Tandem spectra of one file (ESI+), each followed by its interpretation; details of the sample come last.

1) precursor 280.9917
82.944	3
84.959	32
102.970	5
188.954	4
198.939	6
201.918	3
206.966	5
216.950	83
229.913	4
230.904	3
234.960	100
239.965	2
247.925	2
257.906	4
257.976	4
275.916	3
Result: Likely inorganic or metal-containing ion. Estimated probability 0.80. It comes off at 34 s.

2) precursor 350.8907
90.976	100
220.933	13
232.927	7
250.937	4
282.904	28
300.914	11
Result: Likely inorganic or metal-containing ion. Estimated probability 0.80. It comes off at 35 s.

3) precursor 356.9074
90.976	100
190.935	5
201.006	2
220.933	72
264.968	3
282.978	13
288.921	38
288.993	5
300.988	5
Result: Likely inorganic or metal-containing ion. A better scan would help confirm this. Estimated probability 0.78. It comes off at 36 s.

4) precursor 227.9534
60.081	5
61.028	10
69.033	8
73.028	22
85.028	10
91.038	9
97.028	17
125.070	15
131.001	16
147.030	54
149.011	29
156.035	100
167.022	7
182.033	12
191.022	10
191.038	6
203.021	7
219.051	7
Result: Likely inorganic or metal-containing ion. A better scan would help confirm this. Estimated probability 0.78. It comes off at 37 s.

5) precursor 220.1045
61.028	46	C2H5O2+
69.033	19	C4H5O+
73.028	82	C3H5O2+
85.028	53	C4H5O2+
91.039	44
95.060	35	C5H7N2+
97.028	100	C5H5O2+
133.034	85
139.041	84
146.070	31	C8H8N3+ (CH7NaO2 lost)
148.046	85	C5H7N3NaO+ (C4H8O lost)
150.066	33	C7H8N3O+ (C2H7NaO lost)
174.076	26	C8H11N2NaO+•
175.044	45
187.044	39
189.076	33
202.106	35
217.055	44
Result: Ion C9H15N3NaO2+, likely [M+Na]+ of C9H15N3O2; structure open. Class: Carboxylic acids and derivatives. A better scan would help confirm this. Estimated probability 0.92. It comes off at 38 s.
Candidates for C9H15N3O2 [M+Na]+, with the chance of each: 0.31 Hercynine, C[N+](C)(C)C(Cc1cnc[nH]1)C(=O)[O-] | 0.09 2-[ethyl(methyl)amino]-3-(1H-imidazol-5-yl)propanoic acid, CCN(C)C(Cc1cnc[nH]1)C(=O)O | 0.60 not listed

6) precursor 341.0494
115.036	100	C3H8NaO3+
149.020	9
212.982	6
230.992	25
249.003	18	C6H10NaO7S+ (C3H8O3 lost)
341.050	40	C9H18NaO10S+ precursor
Result: [M+Na]+ of C9H18O10S; a weak lead is O=S(=O)(O)CC1OC(OCC(O)CO)C(O)C(O)C1O or something close to it. Estimated probability 0.62. It comes off at 38 s.
Candidates for C9H18O10S [M+Na]+, with the chance of each: 0.62 O=S(=O)(O)CC1OC(OCC(O)CO)C(O)C(O)C1O | 0.13 O=S(=O)(O)CC1OC(OC(CO)CO)C(O)C(O)C1O | 0.25 not listed

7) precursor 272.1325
57.033	14	C3H5O+
61.028	19	C2H5O2+
73.028	12	C3H5O2+
73.046	6
75.044	22	C3H7O2+
85.028	43	C4H5O2+
91.038	71	C3H7O3+
93.054	100	C3H9O3+
97.028	21	C5H5O2+
115.038	4
127.038	26	C6H7O3+
145.049	44	C6H9O4+
163.059	71	C6H11O5+
255.106	7	C9H19O8+ (NH3 lost)
Result: [M+NH4]+ of C9H18O8; a weak lead is 2-(alpha-galactosyl)glycerol, OCC(CO)OC1OC(CO)C(O)C(O)C1O or something close to it. Class: Glycerolipids. Estimated probability 0.62. It comes off at 39 s.
Candidates for C9H18O8 [M+NH4]+, with the chance of each: 0.62 2-(alpha-galactosyl)glycerol, OCC(CO)OC1OC(CO)C(O)C(O)C1O | 0.19 OCC(O)COC1OC(CO)C(O)C(O)C1O | 0.19 not listed

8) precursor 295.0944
56.049	18	C3H6N+
70.065	3
74.023	48	C2H4NO2+
75.026	26	C3H7S+
84.044	9	C4H6NO+
84.080	3
102.054	15	C4H8NO2+
130.049	8	C5H8NO3+
131.016	3
149.026	17	C5H9O3S+
166.052	100	C5H12NO3S+
168.065	14	C8H10NO3+
185.091	3
186.968	3
214.070	5	C9H12NO5+ (CH7NOS lost)
231.096	14	C9H15N2O5+ (CH4OS lost)
232.062	9	C9H14NO4S+ (CH5NO2 lost)
295.094	17	C10H19N2O6S+ precursor
Result: Tentatively gamma-Glutamyl-methionine sulfoxide, C[S+]([O-])CCC(NC(=O)CCC(N)C(=O)O)C(=O)O (C10H18N2O6S, [M+H]+). Estimated probability 0.55. It comes off at 40 s.
Candidates for C10H18N2O6S [M+H]+, with the chance of each: 0.55 gamma-Glutamyl-methionine sulfoxide, C[S+]([O-])CCC(NC(=O)CCC(N)C(=O)O)C(=O)O | 0.04 C[S+]([O-])CCC(NC(=O)C(N)CCC(=O)O)C(=O)O | 0.41 not listed

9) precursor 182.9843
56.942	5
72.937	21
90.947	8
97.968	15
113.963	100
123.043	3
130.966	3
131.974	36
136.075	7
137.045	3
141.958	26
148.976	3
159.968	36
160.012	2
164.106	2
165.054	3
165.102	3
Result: Likely inorganic or metal-containing ion. Estimated probability 0.80. It comes off at 42 s.

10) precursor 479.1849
84.044	4
96.044	3
98.060	5	C5H8NO+
126.054	26	C6H8NO2+
138.054	100	C7H8NO2+
144.065	23	C6H10NO3+
168.065	42	C8H10NO3+
186.075	43	C8H12NO4+
204.086	66	C8H14NO5+
276.107	2
Result: [M+H-H2O]+ of C19H32N2O13; probably (NAG)(NAM)-None, CC(=O)NC1C(OC2C(CO)OC(O)C(NC(C)=O)C2OC(C)C(=O)O)OC(CO)C(O)C1O or a near isomer. Estimated probability 0.82. It comes off at 43 s.
Candidates, with the chance of each: 0.48 (NAG)(NAM)-None, CC(=O)NC1C(OC2C(CO)OC(O)C(NC(C)=O)C2OC(C)C(=O)O)OC(CO)C(O)C1O as [M+H-H2O]+ | 0.07 (NAG)(anNAM)-None, CC(=O)NC1C(OC2C3COC(O3)C(NC(C)=O)C2OC(C)C(=O)O)OC(CO)C(O)C1O as [M+H]+ | 0.07 beta-MurNAc-(1->4)-GlcpNAc, CC(=O)NC1C(O)OC(CO)C(OC2OC(CO)C(O)C(OC(C)C(=O)O)C2NC(C)=O)C1O as [M+H-H2O]+ | 0.03 CC(=O)NC1C(OC(=O)C(C)OC2C(O)C(CO)OC(O)C2NC(C)=O)OC(CO)C(O)C1O as [M+H-H2O]+ | 0.35 not listed

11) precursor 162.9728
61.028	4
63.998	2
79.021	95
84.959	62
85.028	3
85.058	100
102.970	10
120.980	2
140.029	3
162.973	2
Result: Likely inorganic or metal-containing ion. A better scan would help confirm this. Estimated probability 0.78. It comes off at 44 s.

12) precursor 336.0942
57.034	23	C3H5O+
73.037	4
75.044	29	C3H7O2+
80.947	4
81.033	4
85.028	4
90.976	3
93.054	100	C3H9O3+
99.044	4
109.028	11	C6H5O2+
110.036	3
110.081	6
127.038	16	C6H7O3+
191.000	31	C6H7O5S+
209.010	13	C6H9O6S+
227.020	2
265.036	8	C9H13O7S+ (H9NO3 lost)
319.068	3
Result: [M+NH4]+ of C9H18O10S; a weak lead is O=S(=O)(O)CC1OC(OCC(O)CO)C(O)C(O)C1O or something close to it. Class: Glycerolipids. Estimated probability 0.52. It comes off at 44 s.
Candidates for C9H18O10S [M+NH4]+, with the chance of each: 0.52 O=S(=O)(O)CC1OC(OCC(O)CO)C(O)C(O)C1O | 0.09 O=S(=O)(O)CC1OC(OC(CO)CO)C(O)C(O)C1O | 0.39 not listed

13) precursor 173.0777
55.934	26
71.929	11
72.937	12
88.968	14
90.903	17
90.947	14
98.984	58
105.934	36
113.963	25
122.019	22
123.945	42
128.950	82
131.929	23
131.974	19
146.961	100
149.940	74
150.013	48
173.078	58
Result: Tentative composition C6H14NaO4+. A better scan would help confirm this. Much of the strong signal is not assigned to this ion. It comes off at 45 s.

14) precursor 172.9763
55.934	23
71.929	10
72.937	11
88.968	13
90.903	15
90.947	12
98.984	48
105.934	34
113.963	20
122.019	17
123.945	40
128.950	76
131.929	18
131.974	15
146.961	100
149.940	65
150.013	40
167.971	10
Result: Likely inorganic or metal-containing ion. Estimated probability 0.80. It comes off at 45 s.

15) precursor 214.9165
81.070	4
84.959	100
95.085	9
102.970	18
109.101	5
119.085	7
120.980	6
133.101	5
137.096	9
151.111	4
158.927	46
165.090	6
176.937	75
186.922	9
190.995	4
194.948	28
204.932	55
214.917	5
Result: Likely inorganic or metal-containing ion. Estimated probability 0.80. It comes off at 47 s.

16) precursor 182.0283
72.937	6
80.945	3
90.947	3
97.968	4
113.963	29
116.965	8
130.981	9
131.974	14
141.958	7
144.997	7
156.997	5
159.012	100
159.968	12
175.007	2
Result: Likely inorganic or metal-containing ion. A better scan would help confirm this. Estimated probability 0.78. It comes off at 48 s.

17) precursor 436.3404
57.070	9	C4H9+
71.085	16	C5H11+
80.947	3
90.976	5
107.966	4
113.132	2
149.023	100	C8H5O3+
167.033	19	C8H7O4+
232.927	5
Result: Ion C26H46NO4+, likely [M+NH4]+ of C26H42O4; structure open. Estimated probability 0.92. It comes off at 48 s.
Candidates for C26H42O4 [M+NH4]+, with the chance of each: 0.11 Dinonyl phthalate, CCCCCCCCCOC(=O)c1ccccc1C(=O)OCCCCCCCCC | 0.05 Octyl decyl phthalate, CCCCCCCCCCOC(=O)c1ccccc1C(=O)OCCCCCCCC | 0.04 1-O-heptyl 2-O-undecyl benzene-1,2-dicarboxylate, CCCCCCCCCCCOC(=O)c1ccccc1C(=O)OCCCCCCC | 0.03 bis(2-ethylheptyl) benzene-1,2-dicarboxylate, CCCCCC(CC)COC(=O)c1ccccc1C(=O)OCC(CC)CCCCC | 0.77 not listed

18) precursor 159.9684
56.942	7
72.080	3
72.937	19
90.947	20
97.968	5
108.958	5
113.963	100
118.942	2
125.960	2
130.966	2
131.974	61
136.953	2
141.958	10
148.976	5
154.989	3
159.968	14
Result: Likely inorganic or metal-containing ion. Estimated probability 0.80. It comes off at 49 s.

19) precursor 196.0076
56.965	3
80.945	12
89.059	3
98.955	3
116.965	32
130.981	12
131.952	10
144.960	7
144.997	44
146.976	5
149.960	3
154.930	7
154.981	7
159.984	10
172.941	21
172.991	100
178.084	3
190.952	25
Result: Likely inorganic or metal-containing ion. Estimated probability 0.80. It comes off at 50 s.

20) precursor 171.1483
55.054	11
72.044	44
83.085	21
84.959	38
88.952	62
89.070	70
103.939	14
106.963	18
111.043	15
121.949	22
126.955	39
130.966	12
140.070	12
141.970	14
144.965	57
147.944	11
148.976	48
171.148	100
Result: Tentative composition C9H19N2O+. Much of the strong signal is not assigned to this ion. It comes off at 50 s.

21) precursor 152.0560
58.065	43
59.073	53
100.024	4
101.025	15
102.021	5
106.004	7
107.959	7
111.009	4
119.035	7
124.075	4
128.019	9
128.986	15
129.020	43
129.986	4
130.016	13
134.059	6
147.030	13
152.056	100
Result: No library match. Formula: undetermined. It comes off at 50 s.

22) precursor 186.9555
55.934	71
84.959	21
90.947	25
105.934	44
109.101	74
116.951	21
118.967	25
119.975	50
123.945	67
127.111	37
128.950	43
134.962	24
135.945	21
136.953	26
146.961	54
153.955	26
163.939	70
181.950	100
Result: Likely inorganic or metal-containing ion. Estimated probability 0.80. It comes off at 53 s.

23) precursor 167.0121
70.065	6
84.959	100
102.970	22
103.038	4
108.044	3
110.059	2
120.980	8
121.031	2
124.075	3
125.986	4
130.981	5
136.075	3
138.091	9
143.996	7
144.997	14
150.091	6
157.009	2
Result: Likely inorganic or metal-containing ion. Estimated probability 0.80. It comes off at 53 s.

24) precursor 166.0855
70.065	1
84.959	39
94.065	1
102.970	9
107.060	1
120.051	1
120.080	14	C8H10N+ (CH2O2 lost)
120.980	3
124.047	3
125.986	1
128.986	1
138.091	1
143.002	3
143.996	3
148.075	36	C9H10NO+ (H2O lost)
149.045	2
149.069	1
166.085	100	C9H12NO2+ precursor
Result: Composition C9H12NO2+; not identified further. Estimated probability 0.99. It comes off at 54 s.

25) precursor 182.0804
72.937	7
91.054	4
97.968	5
113.963	35
119.049	19	C8H7O+ (CH5NO2 lost)
123.043	35	C7H7O2+ (C2H5NO lost)
130.981	3
131.974	10
136.075	100	C8H10NO+ (CH2O2 lost)
137.045	12
141.958	10
147.043	19	C9H7O2+ (H2O + NH3 lost)
158.976	4
159.968	10
165.054	49	C9H9O3+ (NH3 lost)
182.080	9	C9H12NO3+ precursor
Result: Tentatively Tyrosine, NC(Cc1ccc(O)cc1)C(=O)O (C9H11NO3, [M+H]+). Estimated probability 0.56. It comes off at 55 s.
Candidates for C9H11NO3 [M+H]+, with the chance of each: 0.56 Tyrosine, NC(Cc1ccc(O)cc1)C(=O)O | 0.44 not listed

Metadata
Source given for the study: environmental samples
Sample metadata: method: laboratory 30; material: algae extract; extract: PPL solid-phase extraction
Data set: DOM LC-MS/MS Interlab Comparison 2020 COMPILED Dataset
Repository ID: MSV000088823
